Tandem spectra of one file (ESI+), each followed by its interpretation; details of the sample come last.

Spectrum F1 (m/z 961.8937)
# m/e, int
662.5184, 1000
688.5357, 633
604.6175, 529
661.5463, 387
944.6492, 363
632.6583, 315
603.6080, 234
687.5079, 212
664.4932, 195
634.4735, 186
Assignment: Best ion formula, uncertain: C61H118NO6+. The selected precursor is its M+1 isotope peak. Retention 1598 s.

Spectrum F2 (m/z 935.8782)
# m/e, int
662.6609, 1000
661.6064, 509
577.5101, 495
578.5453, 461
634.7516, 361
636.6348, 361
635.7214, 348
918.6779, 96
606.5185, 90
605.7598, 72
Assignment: Best ion formula, uncertain: C59H116NO6+. The selected precursor is its M+1 isotope peak. Retention 1605 s.

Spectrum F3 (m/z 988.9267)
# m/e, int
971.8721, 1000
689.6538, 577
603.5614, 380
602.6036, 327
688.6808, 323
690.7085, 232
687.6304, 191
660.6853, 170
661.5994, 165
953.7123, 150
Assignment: The ion is C63H122NO6+. Retention 1625 s.

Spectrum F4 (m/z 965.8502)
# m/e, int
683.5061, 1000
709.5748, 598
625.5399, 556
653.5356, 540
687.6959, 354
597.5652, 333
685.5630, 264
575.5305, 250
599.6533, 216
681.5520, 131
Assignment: Best ion formula, uncertain: C63H113O6+. This scan alone may not settle the call. Retention 1630 s.
Peak assignments: 597.5652 C41H73O2+; 599.6533 C43H83+; 625.5399 C38H73O6+; 681.5520 C44H73O5+; 687.6959 C47H91O2+; 709.5748 C46H77O5+

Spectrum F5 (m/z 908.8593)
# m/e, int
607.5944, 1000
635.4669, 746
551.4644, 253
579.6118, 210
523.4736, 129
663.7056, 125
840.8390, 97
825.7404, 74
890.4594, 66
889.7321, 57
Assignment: Best ion formula, uncertain: C57H114NO6+. Retention 1651 s.
Peak assignments: 523.4736 C33H63O4+; 579.6118 C39H79O2+; 663.7056 C45H91O2+; 840.8390 C53H110NO5+ loss of C4H4O

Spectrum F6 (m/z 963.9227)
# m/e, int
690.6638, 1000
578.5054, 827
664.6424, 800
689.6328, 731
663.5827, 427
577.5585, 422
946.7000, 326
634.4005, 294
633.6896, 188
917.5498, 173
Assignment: Best ion formula, uncertain: C61H120NO6+. The selected precursor is its M+1 isotope peak. Retention 1691 s.

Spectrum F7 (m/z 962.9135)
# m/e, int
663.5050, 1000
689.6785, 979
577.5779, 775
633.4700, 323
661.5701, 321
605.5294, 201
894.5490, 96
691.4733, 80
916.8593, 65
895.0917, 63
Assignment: The ion is C61H120NO6+. This scan alone may not settle the call. Much of the strong signal is not assigned to this ion. Retention 1699 s.

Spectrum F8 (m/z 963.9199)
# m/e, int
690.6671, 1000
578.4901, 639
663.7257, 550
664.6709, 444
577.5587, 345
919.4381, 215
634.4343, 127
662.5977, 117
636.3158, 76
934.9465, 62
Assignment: Best ion formula, uncertain: C61H120NO6+. The selected precursor is its M+1 isotope peak. Retention 1718 s.

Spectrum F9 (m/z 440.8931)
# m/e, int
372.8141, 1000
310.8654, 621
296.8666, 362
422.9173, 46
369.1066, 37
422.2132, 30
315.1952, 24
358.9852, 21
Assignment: Likely inorganic or metal-containing ion. Retention 1859 s.

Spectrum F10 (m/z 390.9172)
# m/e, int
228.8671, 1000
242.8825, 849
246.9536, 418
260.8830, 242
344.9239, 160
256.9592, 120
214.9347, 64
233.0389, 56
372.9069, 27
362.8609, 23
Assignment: Likely inorganic or metal-containing ion. Retention 1884 s.

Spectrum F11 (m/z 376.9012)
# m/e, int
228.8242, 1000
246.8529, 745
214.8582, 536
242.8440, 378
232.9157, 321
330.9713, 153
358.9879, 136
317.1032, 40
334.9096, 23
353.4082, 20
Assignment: Likely inorganic or metal-containing ion. Retention 1886 s.

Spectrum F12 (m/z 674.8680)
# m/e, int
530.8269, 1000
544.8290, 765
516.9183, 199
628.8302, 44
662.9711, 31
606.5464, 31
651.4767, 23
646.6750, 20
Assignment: Likely inorganic or metal-containing ion. Retention 1890 s.

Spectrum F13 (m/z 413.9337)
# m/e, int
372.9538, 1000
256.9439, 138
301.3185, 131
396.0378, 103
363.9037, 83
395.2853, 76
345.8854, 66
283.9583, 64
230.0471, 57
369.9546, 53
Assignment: Likely inorganic or metal-containing ion. Retention 1893 s.

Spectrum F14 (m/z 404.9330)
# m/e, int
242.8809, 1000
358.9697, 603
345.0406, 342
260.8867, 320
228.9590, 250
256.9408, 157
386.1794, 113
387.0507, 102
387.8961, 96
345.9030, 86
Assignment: Likely inorganic or metal-containing ion. Retention 1894 s.

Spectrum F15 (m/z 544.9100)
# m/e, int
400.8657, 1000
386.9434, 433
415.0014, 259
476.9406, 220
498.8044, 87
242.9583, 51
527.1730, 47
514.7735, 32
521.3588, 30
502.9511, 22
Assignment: Likely inorganic or metal-containing ion. Retention 1895 s.

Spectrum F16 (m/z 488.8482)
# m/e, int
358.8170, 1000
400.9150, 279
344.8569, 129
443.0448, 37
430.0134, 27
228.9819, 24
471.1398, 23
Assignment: Likely inorganic or metal-containing ion. Retention 1897 s.

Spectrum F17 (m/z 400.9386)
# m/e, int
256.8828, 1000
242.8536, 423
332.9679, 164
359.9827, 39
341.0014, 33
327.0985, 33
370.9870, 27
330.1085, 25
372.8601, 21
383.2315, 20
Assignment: Likely inorganic or metal-containing ion. Retention 1900 s.

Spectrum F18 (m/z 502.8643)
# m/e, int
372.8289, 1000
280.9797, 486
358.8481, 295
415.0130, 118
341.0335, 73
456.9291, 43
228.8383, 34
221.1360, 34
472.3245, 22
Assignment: Likely inorganic or metal-containing ion. Retention 1902 s.

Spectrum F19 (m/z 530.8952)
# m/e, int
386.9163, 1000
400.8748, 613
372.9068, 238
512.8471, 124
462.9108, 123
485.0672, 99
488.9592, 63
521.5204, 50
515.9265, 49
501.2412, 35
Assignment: Likely inorganic or metal-containing ion. Retention 1903 s.

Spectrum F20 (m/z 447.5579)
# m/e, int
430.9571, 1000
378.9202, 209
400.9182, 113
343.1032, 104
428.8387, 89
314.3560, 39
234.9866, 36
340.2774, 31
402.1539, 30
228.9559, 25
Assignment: Likely inorganic or metal-containing ion. Retention 1942 s.

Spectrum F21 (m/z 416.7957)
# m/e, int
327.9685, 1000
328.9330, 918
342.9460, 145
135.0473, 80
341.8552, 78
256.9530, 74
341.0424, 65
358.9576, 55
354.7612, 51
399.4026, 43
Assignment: Likely inorganic or metal-containing ion. Retention 2074 s.

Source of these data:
Source: Mus musculus
Instrument: LTQ-FT Thermo Scientific
Study design: Lipid droplets were isolated from hepatocytes of mice that were fed normal chow, fasted, or fed a high-fat diet. Lipidomic profiles of triacylglycerols and phospholipids were compared to see how nutritional stress changes the lipid droplet lipidome.
Treatment: fed normal chow diet
Material: hepatocyte lipid droplets
Genotype: wild type
Method: TG positive mode LC-MS, LTQ ion trap
Data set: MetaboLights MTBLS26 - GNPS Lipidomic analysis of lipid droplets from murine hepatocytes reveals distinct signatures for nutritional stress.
